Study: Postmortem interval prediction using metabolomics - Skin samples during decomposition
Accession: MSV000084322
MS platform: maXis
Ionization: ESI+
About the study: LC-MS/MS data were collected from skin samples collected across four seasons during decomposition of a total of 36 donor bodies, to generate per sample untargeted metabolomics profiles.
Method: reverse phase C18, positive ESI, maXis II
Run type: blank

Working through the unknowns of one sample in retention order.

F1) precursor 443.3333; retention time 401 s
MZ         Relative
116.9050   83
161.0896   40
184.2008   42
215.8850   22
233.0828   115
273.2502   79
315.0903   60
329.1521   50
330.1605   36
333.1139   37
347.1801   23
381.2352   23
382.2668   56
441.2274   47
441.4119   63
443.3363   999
Tentative composition C23H48NaO6+. Another ion of the same compound would help confirm this.

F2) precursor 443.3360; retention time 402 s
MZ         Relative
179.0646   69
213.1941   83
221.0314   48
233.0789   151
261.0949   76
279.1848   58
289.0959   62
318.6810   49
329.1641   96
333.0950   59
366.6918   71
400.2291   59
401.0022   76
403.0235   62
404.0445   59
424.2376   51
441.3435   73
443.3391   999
Tentative composition C23H48NaO6+. Another ion of the same compound would help confirm this.

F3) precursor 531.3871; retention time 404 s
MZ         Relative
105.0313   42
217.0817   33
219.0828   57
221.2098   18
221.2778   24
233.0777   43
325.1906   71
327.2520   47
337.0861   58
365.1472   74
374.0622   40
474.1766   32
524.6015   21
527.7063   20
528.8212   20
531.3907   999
Tentative composition C27H56NaO8+. Another ion of the same compound would help confirm this.
